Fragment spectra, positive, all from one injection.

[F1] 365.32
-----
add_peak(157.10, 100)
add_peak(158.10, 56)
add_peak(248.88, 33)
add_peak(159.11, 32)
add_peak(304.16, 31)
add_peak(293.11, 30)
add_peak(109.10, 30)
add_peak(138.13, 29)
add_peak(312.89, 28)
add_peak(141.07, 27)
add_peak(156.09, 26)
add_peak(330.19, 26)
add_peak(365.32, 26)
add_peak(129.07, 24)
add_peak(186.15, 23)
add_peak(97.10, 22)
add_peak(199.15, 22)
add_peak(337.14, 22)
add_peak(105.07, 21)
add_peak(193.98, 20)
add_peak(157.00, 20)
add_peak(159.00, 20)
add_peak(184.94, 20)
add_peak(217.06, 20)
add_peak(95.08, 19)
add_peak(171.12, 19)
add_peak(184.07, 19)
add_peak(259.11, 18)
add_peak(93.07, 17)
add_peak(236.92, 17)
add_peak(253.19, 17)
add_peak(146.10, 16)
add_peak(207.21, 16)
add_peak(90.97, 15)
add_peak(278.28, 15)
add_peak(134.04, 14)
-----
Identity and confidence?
Tentative composition C27H41+. Eluted at 8.5 min.

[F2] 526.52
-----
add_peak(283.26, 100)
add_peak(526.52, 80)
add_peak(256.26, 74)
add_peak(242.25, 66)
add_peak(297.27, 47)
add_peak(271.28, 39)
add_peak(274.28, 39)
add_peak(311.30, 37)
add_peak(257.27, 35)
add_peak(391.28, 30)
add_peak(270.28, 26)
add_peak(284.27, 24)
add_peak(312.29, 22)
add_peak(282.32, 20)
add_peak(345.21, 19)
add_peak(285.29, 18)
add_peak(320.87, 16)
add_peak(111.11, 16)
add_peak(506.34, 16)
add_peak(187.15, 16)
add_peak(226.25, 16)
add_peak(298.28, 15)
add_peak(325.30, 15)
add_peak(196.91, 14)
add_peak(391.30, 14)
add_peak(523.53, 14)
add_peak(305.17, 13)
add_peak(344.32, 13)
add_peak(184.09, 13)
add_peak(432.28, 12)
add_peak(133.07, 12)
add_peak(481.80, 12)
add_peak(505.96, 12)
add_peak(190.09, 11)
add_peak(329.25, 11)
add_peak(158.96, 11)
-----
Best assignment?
Tentative composition C33H68NO3+. Eluted at 9.1 min.

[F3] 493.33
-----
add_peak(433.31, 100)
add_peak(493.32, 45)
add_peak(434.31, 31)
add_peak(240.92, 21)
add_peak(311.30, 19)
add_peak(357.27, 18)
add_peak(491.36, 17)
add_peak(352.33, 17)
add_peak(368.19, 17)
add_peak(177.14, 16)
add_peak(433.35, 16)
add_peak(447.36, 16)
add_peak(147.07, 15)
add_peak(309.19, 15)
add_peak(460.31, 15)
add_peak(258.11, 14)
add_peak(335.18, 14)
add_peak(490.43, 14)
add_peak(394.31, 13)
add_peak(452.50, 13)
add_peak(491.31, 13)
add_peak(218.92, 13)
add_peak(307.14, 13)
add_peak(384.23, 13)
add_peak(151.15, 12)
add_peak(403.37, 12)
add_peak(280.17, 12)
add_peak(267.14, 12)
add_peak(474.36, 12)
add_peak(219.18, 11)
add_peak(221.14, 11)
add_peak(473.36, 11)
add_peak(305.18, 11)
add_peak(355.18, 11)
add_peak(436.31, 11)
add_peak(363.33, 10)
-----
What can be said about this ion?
Tentative composition C30H46NaO4+. Eluted at 9.4 min.

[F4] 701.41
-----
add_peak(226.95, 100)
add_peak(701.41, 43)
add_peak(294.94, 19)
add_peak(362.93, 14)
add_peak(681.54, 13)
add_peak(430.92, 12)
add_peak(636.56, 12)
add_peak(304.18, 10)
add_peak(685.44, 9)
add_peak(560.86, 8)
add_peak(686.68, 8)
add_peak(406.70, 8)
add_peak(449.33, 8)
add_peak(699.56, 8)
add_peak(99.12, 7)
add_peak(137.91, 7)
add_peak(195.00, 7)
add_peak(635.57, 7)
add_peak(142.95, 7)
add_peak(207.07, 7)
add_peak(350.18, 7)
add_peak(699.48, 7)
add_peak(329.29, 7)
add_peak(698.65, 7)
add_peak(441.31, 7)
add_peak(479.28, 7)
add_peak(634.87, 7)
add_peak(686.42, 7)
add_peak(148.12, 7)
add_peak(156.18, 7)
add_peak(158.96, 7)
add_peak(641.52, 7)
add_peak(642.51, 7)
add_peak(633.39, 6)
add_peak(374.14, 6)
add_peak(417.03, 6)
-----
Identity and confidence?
Tentative composition C42H63KO4P+. This ion alone may not settle the call. Eluted at 11.2 min.

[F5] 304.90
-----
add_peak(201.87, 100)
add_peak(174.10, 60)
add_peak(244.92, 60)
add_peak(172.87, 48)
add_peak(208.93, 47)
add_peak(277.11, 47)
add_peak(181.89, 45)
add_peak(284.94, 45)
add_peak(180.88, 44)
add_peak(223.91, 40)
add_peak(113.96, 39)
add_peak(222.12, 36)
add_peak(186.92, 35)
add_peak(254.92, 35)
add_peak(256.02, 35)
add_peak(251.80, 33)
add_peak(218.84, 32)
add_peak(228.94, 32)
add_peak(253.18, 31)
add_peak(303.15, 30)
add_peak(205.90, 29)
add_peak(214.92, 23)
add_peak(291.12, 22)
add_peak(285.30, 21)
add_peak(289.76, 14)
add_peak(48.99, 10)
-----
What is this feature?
Likely inorganic or metal-containing ion. Confidence 0.65. Eluted at 13.3 min.

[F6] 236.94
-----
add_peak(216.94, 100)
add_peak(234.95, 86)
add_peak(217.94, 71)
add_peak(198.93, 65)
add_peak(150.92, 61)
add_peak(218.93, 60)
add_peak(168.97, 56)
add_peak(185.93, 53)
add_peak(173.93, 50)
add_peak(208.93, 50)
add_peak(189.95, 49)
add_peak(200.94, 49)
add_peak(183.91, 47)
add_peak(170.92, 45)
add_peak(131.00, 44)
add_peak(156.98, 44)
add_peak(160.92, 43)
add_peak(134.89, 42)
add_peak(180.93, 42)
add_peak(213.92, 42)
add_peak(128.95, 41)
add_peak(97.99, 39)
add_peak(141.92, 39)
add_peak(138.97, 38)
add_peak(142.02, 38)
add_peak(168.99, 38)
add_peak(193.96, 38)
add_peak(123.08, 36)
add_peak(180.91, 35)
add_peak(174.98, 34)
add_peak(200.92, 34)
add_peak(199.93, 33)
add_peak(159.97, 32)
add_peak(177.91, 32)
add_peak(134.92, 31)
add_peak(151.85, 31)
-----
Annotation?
Likely inorganic or metal-containing ion. Confidence 0.65. Eluted at 13.6 min.

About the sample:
Source given for the study: Bryozoan and Tunicates
Mass spectrometer: maXis
Study design: Extracts of bryozoan and tunicate invertebrates from a reef were profiled by UPLC-MS/MS for molecular networking.
Preparation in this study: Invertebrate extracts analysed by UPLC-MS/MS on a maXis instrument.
This injection: method: UPLC-MS/MS, maXis; material: invertebrate extract (bryozoan or tunicate)
Dataset: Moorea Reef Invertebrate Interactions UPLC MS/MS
